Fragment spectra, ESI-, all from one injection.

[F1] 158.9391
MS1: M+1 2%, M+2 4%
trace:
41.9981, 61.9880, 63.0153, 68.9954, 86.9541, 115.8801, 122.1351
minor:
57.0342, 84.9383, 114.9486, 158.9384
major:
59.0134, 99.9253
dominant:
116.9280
Likely inorganic or metal-containing ion. Eluted at 13.7 min. CE 35.

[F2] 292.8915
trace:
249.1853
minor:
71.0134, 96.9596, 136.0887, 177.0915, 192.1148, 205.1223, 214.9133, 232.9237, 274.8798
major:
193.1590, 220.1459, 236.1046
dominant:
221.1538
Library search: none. Formula: undetermined. Low-mass fragments fit 71.0134 C3H3O2-. The spectrum may be mixed. Eluted at 13.7 min. CE 35.

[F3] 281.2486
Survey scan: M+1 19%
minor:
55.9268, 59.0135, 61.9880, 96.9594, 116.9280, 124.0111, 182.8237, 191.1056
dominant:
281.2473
Composition C18H33O2-; not identified further. This scan alone may not settle the call. Eluted at 13.7 min. CE 35.

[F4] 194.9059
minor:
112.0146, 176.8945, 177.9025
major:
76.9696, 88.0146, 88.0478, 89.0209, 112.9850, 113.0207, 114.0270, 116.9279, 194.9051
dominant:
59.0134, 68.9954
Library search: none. Formula: undetermined. The spectrum may be mixed. Eluted at 13.8 min. CE 35.

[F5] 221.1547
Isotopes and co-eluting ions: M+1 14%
minor:
119.1117, 143.9668, 166.1075, 179.8539, 189.2237
major:
73.0291 [C3H5O2-], 178.9830
dominant:
59.0134 [C2H3O2-], 221.1537 [C14H21O2- (precursor)]
Tentative composition C14H21O2-. This spectrum alone may not be enough to confirm it. Eluted at 13.7 min. CE 35.

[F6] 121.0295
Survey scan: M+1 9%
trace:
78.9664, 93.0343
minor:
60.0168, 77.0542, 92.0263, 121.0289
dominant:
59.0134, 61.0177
C7H5O2-; most likely C7H6O2 as [M-H]-. No structure assigned. Eluted at 13.8 min. CE 35.

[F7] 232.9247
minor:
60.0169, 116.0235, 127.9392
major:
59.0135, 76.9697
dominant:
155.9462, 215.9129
Likely inorganic or metal-containing ion. Eluted at 13.8 min. CE 35.

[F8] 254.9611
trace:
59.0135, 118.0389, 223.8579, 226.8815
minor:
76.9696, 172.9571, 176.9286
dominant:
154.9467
Likely inorganic or metal-containing ion. The spectrum may be mixed. Eluted at 13.7 min. CE 35.

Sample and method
Organism: Homo sapiens
Mass spectrometer: Thermo Orbitrap Fusion Lumos Tribrid
Clinical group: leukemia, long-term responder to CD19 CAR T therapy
Time: day 28 after CAR T infusion
Material: bone marrow serum
Treatment: CD19 CAR T cell therapy
Method: HILIC negative
Sample metadata: sample source: Bone marrow serum
Data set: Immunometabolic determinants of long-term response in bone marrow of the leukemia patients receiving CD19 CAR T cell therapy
